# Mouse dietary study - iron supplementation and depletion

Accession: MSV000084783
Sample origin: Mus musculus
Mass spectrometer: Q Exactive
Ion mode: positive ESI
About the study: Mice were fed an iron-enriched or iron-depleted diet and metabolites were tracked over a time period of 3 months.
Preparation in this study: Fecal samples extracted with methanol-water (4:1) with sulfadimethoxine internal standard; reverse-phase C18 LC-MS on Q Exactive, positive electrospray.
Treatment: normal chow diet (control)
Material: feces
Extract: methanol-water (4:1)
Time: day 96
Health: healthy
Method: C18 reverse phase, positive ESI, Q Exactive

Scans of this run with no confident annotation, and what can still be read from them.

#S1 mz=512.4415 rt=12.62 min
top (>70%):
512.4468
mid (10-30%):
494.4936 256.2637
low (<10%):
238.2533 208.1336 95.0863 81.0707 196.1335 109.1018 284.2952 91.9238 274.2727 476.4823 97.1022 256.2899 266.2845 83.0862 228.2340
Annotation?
Low-mass fragments fit 109.1018 C8H13+, 95.0863 C7H11+, 81.0707 C6H9+.

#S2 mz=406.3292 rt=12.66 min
top (>70%):
406.3302 [C23H45NNaO3+ (precursor)] 360.3238 [C22H43NNaO+ (loss of CH2O2)]
mid (10-30%):
329.0179
low (<10%):
91.9245 328.0160 132.9123 219.0028 90.9774
Which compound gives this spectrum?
Ion formula C23H45NNaO3+; adduct and structure open. This scan alone may not settle the call. Estimated probability 0.90.
Candidates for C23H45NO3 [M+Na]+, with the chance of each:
  Serinolamide A, CCCCCCCCCCCCCC=CCCC(=O)N(C)C(CO)COC 0.21
  11-(dodecanoylamino)undecanoic acid, CCCCCCCCCCCC(=O)NCCCCCCCCCCC(=O)O 0.04
  none of these 0.75

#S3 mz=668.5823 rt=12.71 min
top (>70%):
527.4832
high (30-70%):
95.0863 [C7H11+] 559.5102 [C37H67O3+ (loss of C3H11NO3)] 81.0706 [C6H9+]
mid (10-30%):
109.1016 [C8H13+] 97.1016 [C7H13+] 633.5464 [C40H73O5+ (loss of H2O + NH3)] 83.0862 [C6H11+] 509.4715 121.1015 [C9H13+] 135.1173 [C10H15+] 123.1171 [C9H15+] 541.4948 111.1173 [C8H15+] 93.0705 [C7H9+] 119.0858 [C9H11+] 137.1327 [C10H17+] 133.1013 [C10H13+]
Annotation?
Ion C40H78NO6+, likely [M+NH4]+ of C40H74O6; structure open. Estimated probability 0.96.

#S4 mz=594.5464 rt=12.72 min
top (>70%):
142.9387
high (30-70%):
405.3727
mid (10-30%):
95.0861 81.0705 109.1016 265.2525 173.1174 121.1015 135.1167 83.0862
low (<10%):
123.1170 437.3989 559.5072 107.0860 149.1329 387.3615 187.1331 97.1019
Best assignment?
Low-mass fragments fit 149.1329 C11H17+, 135.1167 C10H15+, 123.1170 C9H15+, 121.1015 C9H13+, 109.1016 C8H13+, 107.0860 C8H11+, 97.1019 C7H13+, 95.0861 C7H11+, 83.0862 C6H11+, 81.0705 C6H9+.

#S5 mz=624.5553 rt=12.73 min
top (>70%):
589.5199 [C38H69O4+ (loss of H2O + NH3)]
high (30-70%):
95.0862 [C7H11+] 81.0707 [C6H9+] 557.4949 [C37H65O3+ (loss of CH9NO2)] 109.1015 [C8H13+]
mid (10-30%):
135.1174 [C10H15+] 245.2267 [C18H29+] 123.1171 [C9H15+] 263.2376 [C18H31O+] 121.1018 [C9H13+] 97.1017 [C7H13+] 149.1327 [C11H17+] 83.0861 [C6H11+] 216.9229 93.0705 [C7H9+] 133.1012 [C10H13+] 107.0857 [C8H11+] 119.0858 [C9H11+]
Annotation?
Ion formula probably C38H74NO5+.

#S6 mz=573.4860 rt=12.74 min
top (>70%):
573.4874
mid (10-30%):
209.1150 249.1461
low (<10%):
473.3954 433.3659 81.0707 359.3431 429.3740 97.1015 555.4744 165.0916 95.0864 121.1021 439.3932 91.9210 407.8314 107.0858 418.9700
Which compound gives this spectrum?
Low-mass fragments fit 121.1021 C9H13+, 107.0858 C8H11+, 97.1015 C7H13+, 95.0864 C7H11+, 81.0707 C6H9+.

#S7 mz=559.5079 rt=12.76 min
top (>70%):
95.0861 [C7H11+] 81.0706 [C6H9+]
high (30-70%):
559.5106 [C37H67O3+ (precursor)] 121.1015 [C9H13+] 83.0863 [C6H11+] 527.4816 109.1017 [C8H13+] 135.1171 [C10H15+] 93.0704 [C7H9+]
mid (10-30%):
123.1175 [C9H15+] 107.0862 [C8H11+] 97.1018 [C7H13+] 265.2530 [C18H33O+] 79.0550 [C6H7+] 509.4731 [C36H61O+ (loss of CH6O2)] 247.2430 [C18H31+] 147.1170 [C11H15+] 149.1328 [C11H17+]
Which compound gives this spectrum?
Ion formula probably C37H67O3+. Estimated probability 0.59.

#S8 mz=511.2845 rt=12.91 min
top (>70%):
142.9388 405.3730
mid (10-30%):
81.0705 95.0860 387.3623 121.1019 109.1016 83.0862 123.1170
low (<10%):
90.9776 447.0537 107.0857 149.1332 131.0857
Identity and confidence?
Low-mass fragments fit 149.1332 C11H17+, 131.0857 C10H11+, 123.1170 C9H15+, 121.1019 C9H13+, 109.1016 C8H13+, 107.0857 C8H11+, 95.0860 C7H11+, 83.0862 C6H11+, 81.0705 C6H9+.

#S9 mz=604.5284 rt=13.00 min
top (>70%):
81.0707 [C6H9+] 95.0862 [C7H11+]
high (30-70%):
109.1018 [C8H13+] 293.2476 [C19H33O2+] 123.1173 [C9H15+]
mid (10-30%):
121.1016 [C9H13+] 587.5046 [C38H67O4+ (loss of NH3)] 137.1324 [C10H17+] 149.1329 [C11H17+] 107.0859 [C8H11+] 173.1327 [C13H17+] 135.1172 [C10H15+] 133.1019 [C10H13+] 93.0709 [C7H9+] 83.0866 [C6H11+] 159.1178 [C12H15+] 226.9524 261.2220 [C18H29O+]
Best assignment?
Ion C38H70NO4+, likely [M+NH4]+ of C38H66O4; structure open. Class: Fatty Acyls. Estimated probability 0.98.
Candidates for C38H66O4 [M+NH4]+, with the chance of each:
  CCC=CCC=CCC=CCCCCCCCC(=O)OC(C=CCCCCCCCC)CCCCCCCCC(=O)O 0.05
  CCCCCCC=CCC=CCCCCCCCC(=O)OC(C=CCC=CCCCCCC)CCCCCCC(=O)O 0.04
  CCCCCC=CCC=CCCCCCCCC(=O)OCCOC(=O)CCCCCCCC=CCC=CCCCCC 0.04
  CCCCCC(C=CC=CCCCCCCCC(=O)OC)C(C=CC=CCCCCCCCC(=O)OC)CCCCC (in silico) 0.04
  none of these 0.83

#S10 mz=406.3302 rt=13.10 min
top (>70%):
406.3302 [C23H45NNaO3+ (precursor)] 360.3241 [C22H43NNaO+ (loss of CH2O2)]
mid (10-30%):
329.0186
low (<10%):
328.0151 275.7869 290.1147 197.9972 105.0356 360.0801 158.9633 185.9764
Best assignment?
Ion formula probably C23H45NNaO3+. This scan alone may not settle the call. Estimated probability 0.82.
Candidates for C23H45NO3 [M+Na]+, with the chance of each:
  11-(dodecanoylamino)undecanoic acid, CCCCCCCCCCCC(=O)NCCCCCCCCCCC(=O)O 0.05
  Serinolamide A, CCCCCCCCCCCCCC=CCCC(=O)N(C)C(CO)COC 0.04
  none of these 0.91

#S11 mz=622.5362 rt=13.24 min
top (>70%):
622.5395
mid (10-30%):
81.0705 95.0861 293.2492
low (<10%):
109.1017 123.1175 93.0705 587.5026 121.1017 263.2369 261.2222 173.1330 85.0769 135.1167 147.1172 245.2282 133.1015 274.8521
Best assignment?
Low-mass fragments fit 173.1330 C13H17+, 147.1172 C11H15+, 135.1167 C10H15+, 133.1015 C10H13+, 123.1175 C9H15+, 121.1017 C9H13+, 109.1017 C8H13+, 95.0861 C7H11+, 93.0705 C7H9+, 85.0769 C4H9N2+, 81.0705 C6H9+.

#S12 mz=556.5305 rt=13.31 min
top (>70%):
538.5198 [C34H68NO3+ (loss of H2O)]
high (30-70%):
266.2848 [C18H36N+] 284.2952 [C18H38NO+]
mid (10-30%):
272.2593 [C16H34NO2+]
low (<10%):
95.0860 [C7H11+] 520.5093 [C34H66NO2+ (loss of 2 H2O)] 254.2843 [C17H36N+] 81.0707 [C6H9+] 83.0862 [C6H11+] 97.1017 [C7H13+] 226.9523 109.1018 80.9486 158.9643 216.9230 90.9773 123.1171 111.1173
Which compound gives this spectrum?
Probably Cer 34:0;O3, C34H69NO4, as [M+H]+. Estimated probability 0.89.

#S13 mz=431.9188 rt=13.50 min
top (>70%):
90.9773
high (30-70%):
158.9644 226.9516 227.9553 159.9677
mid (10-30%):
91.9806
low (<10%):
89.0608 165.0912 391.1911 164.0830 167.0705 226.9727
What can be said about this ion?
Reads as inorganic or metal-containing ion. Estimated probability 0.80.

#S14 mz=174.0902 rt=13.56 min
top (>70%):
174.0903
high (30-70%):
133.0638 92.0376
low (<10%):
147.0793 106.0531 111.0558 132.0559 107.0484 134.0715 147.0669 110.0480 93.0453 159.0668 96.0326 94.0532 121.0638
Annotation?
Neutral losses: HCN to 147.0793. Low-mass fragments fit 132.0559 C7H6N3+.

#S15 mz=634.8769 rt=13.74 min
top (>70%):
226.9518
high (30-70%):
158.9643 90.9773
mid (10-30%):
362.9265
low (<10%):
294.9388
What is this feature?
Reads as inorganic or metal-containing ion. Estimated probability 0.80.

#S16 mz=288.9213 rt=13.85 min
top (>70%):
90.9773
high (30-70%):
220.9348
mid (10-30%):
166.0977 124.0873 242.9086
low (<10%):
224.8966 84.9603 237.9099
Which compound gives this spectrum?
Reads as inorganic or metal-containing ion. Estimated probability 0.80.

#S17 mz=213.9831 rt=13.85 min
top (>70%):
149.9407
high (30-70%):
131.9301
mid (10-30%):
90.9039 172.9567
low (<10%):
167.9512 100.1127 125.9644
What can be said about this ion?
Reads as inorganic or metal-containing ion. Estimated probability 0.80.
